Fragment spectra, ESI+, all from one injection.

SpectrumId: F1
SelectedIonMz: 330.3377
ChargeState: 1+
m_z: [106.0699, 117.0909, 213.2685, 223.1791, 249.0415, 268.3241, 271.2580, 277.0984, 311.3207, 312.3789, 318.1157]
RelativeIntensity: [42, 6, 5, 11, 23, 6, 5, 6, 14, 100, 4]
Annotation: Tentative composition C20H44NO2+. Some main peaks are unassigned, so the spectrum may be mixed. Observed at 17.4 min.

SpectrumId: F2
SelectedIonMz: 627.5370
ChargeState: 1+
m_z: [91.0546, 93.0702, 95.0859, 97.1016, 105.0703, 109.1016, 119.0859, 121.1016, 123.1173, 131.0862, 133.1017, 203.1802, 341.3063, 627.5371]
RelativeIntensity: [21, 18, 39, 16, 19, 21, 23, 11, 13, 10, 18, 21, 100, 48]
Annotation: Tentative composition C41H71O4+. Observed at 17.5 min.
Peak formulas, by exact mass: 91.0546 C7H7+; 93.0702 C7H9+; 95.0859 C7H11+; 97.1016 C7H13+; 105.0703 C8H9+; 109.1016 C8H13+; 119.0859 C9H11+; 121.1016 C9H13+; 123.1173 C9H15+; 131.0862 C10H11+; 133.1017 C10H13+; 203.1802 C15H23+; 341.3063 C21H41O3+; 627.5371 C41H71O4+ (precursor)

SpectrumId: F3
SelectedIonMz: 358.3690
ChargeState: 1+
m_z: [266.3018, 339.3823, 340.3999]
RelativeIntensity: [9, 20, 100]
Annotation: Tentative composition C22H48NO2+. Some main peaks are unassigned, so the spectrum may be mixed. Observed at 17.5 min.

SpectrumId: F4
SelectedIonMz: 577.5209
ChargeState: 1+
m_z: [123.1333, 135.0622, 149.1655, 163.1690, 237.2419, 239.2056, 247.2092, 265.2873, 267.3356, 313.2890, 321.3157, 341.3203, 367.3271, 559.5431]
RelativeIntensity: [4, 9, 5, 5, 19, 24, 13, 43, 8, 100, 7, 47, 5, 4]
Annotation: Tentative composition C37H69O4+. Observed at 17.5 min.

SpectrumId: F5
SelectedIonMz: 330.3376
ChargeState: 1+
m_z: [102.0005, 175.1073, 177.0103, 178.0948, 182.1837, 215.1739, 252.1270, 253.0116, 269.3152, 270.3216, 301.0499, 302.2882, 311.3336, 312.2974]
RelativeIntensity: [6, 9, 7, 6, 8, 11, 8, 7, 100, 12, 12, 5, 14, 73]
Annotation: Tentative composition C20H44NO2+. This scan alone may not settle the call. Some main peaks are unassigned, so the spectrum may be mixed. Observed at 17.5 min.

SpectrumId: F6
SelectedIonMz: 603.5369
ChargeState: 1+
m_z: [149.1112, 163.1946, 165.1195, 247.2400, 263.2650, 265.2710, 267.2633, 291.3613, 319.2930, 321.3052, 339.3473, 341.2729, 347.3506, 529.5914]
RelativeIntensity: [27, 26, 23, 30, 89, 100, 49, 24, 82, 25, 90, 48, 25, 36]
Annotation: Tentative composition C39H71O4+. This scan alone may not settle the call. Some main peaks are unassigned, so the spectrum may be mixed. Observed at 17.6 min.

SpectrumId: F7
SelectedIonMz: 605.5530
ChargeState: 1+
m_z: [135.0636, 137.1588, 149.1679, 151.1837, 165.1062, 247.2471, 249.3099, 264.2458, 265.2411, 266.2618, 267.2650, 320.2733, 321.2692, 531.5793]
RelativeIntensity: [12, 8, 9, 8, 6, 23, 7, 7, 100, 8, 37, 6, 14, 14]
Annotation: Ion formula C39H73O4+; adduct and structure open. This scan alone may not settle the call. Some main peaks are unassigned, so the spectrum may be mixed. Observed at 17.6 min.

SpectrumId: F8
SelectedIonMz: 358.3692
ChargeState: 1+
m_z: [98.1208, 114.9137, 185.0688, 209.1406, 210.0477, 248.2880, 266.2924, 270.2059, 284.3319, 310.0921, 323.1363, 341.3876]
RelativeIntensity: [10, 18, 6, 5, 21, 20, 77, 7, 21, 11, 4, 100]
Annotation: Tentative composition C22H48NO2+. Some main peaks are unassigned, so the spectrum may be mixed. Observed at 17.7 min.

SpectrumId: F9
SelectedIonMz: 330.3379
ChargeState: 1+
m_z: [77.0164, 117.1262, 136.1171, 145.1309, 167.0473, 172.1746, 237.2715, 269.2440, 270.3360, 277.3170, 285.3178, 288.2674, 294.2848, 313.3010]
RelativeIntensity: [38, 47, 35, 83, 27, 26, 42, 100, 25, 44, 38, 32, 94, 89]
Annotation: Ion formula C20H44NO2+; adduct and structure open. This scan alone may not settle the call. Some main peaks are unassigned, so the spectrum may be mixed. Observed at 17.7 min.

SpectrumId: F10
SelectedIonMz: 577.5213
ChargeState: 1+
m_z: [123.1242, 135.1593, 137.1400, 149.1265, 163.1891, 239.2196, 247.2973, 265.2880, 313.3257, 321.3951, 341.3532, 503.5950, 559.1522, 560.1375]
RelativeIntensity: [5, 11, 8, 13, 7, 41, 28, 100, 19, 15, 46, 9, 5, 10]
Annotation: Ion formula C37H69O4+; adduct and structure open. This scan alone may not settle the call. Some main peaks are unassigned, so the spectrum may be mixed. Observed at 17.7 min.

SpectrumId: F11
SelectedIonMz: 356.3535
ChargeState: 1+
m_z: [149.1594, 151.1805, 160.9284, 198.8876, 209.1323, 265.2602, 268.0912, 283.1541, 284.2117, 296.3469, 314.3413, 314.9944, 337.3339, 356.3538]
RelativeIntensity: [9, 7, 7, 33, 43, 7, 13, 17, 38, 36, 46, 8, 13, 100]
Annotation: Ion formula C22H46NO2+; adduct and structure open. Some main peaks are unassigned, so the spectrum may be mixed. Observed at 17.7 min.

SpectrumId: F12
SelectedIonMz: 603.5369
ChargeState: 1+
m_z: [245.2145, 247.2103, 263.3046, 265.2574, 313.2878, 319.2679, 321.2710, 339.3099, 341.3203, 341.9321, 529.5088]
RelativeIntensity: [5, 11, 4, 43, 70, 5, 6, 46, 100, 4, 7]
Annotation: Ion formula C39H71O4+; adduct and structure open. This scan alone may not settle the call. Observed at 17.8 min.

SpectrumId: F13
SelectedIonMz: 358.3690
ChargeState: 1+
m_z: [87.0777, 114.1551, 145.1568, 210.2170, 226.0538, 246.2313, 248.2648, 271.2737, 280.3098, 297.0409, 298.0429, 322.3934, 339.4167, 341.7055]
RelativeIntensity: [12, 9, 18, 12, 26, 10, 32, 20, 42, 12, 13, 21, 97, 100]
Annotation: Tentative composition C22H48NO2+. Observed at 17.8 min.

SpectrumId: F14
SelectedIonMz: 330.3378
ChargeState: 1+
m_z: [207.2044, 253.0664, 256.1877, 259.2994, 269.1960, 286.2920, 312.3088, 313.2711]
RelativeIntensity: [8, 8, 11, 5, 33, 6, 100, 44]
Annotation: Ion formula C20H44NO2+; adduct and structure open. This scan alone may not settle the call. Some main peaks are unassigned, so the spectrum may be mixed. Observed at 17.9 min.

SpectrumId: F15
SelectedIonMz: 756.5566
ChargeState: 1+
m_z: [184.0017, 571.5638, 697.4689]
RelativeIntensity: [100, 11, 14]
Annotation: Likely the lipid PC 34:3 (C42H78NO8P, [M+H]+). This scan alone may not settle the call. Observed at 17.9 min.
Peak formulas, by exact mass: 184.0017 C3H7NO6P+

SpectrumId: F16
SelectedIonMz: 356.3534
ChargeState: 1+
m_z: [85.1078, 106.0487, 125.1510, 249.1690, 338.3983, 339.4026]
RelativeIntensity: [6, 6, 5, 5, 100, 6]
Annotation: Tentative composition C22H46NO2+. Some main peaks are unassigned, so the spectrum may be mixed. Observed at 17.9 min.

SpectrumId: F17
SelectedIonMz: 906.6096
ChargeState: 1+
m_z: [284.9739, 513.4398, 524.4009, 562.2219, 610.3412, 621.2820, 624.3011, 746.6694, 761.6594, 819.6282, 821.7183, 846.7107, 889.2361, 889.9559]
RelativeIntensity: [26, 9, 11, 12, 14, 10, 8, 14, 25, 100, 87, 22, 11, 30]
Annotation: Tentative composition C47H89NO13P+. This scan alone may not settle the call. Some main peaks are unassigned, so the spectrum may be mixed. Observed at 18.0 min.

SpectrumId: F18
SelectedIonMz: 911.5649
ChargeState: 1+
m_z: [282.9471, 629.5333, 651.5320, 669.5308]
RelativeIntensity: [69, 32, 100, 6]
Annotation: Tentative composition C47H85NaO13P+. This scan alone may not settle the call. Observed at 18.0 min.

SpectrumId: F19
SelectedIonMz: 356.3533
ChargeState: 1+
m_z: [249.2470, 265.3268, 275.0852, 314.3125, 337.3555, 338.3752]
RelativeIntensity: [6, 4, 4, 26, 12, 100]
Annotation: Tentative composition C22H46NO2+. Some main peaks are unassigned, so the spectrum may be mixed. Observed at 18.1 min.

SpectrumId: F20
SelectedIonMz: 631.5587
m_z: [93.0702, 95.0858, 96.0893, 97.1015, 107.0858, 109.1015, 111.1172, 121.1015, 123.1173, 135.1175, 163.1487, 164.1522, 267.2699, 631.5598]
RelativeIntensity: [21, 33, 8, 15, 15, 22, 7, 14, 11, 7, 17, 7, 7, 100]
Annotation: Fragments with one fitting formula: 163.1487 C12H19+, 135.1175 C10H15+, 123.1173 C9H15+, 121.1015 C9H13+, 111.1172 C8H15+, 109.1015 C8H13+, 107.0858 C8H11+, 97.1015 C7H13+, 95.0858 C7H11+, 93.0702 C7H9+. Tentative formulas, best first: C43H71N2O+ 0.08. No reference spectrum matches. Observed at 18.1 min.

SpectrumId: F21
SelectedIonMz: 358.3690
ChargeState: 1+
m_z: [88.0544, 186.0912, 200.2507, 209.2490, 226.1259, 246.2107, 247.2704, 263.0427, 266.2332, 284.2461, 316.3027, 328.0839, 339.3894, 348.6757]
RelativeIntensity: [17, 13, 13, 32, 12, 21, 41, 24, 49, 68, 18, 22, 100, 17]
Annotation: Ion formula C22H48NO2+; adduct and structure open. This scan alone may not settle the call. Observed at 18.2 min.

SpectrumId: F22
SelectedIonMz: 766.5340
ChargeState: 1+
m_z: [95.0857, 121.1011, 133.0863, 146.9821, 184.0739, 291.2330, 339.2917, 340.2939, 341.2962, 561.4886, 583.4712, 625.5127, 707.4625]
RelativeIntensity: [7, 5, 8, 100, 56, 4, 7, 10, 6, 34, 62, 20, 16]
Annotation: Fragments with one fitting formula: 133.0863 C6H13O3+, 95.0857 C7H11+. No formula scored well. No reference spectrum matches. Observed at 18.2 min.

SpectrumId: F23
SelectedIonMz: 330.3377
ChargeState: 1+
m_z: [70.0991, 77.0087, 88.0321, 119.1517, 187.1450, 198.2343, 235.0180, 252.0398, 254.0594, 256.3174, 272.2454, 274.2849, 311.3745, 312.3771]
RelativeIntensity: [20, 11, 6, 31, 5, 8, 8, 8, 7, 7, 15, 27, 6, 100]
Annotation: Tentative composition C20H44NO2+. This scan alone may not settle the call. Some main peaks are unassigned, so the spectrum may be mixed. Observed at 18.2 min.

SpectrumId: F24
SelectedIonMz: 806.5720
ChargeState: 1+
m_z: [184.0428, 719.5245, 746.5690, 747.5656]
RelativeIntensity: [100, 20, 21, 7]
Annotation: Tentative composition C46H81NO8P+. Observed at 18.2 min.

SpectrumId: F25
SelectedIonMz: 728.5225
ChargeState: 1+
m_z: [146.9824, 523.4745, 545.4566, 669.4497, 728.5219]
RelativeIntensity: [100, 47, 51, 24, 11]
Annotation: Ion C38H76NNaO8P+, likely [M+Na]+ of C38H76NO8P; structure open. Observed at 18.3 min.
Peak formulas, by exact mass: 146.9824 C2H5NaO4P+; 523.4745 C33H63O4+; 545.4566 C33H62NaO4+ loss of C5H14NO4P; 669.4497 C35H67NaO8P+ loss of C3H9N; 728.5219 C38H76NNaO8P+ (precursor)

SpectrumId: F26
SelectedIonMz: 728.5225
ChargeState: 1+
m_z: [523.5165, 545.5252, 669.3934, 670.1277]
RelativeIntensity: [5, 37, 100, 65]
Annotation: Ion formula C38H76NNaO8P+; adduct and structure open. This scan alone may not settle the call. Some main peaks are unassigned, so the spectrum may be mixed. Observed at 18.3 min.

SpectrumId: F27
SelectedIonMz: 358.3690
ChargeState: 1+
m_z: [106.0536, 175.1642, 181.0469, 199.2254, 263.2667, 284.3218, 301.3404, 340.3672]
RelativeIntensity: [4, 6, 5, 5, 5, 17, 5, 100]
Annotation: Tentative composition C22H48NO2+. Observed at 18.3 min.

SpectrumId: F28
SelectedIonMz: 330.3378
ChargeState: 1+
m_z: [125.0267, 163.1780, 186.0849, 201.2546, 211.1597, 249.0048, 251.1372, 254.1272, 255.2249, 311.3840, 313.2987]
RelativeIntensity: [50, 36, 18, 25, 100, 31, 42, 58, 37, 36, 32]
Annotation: Tentative composition C20H44NO2+. Some main peaks are unassigned, so the spectrum may be mixed. Observed at 18.4 min.

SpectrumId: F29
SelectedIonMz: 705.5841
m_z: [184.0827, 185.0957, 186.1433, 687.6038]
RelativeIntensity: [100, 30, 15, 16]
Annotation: Tentative composition C47H77O4+. This scan alone may not settle the call. Some main peaks are unassigned, so the spectrum may be mixed. Observed at 18.4 min.

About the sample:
Source: Homo sapiens
MS platform: LTQ Orbitrap Velos
Study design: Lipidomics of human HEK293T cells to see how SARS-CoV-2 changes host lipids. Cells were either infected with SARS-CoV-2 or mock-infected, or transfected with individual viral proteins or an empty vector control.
This injection: time: 48 h; strain: HEK293T; treatment: viral protein NSP9 plasmid; material: cells
Title: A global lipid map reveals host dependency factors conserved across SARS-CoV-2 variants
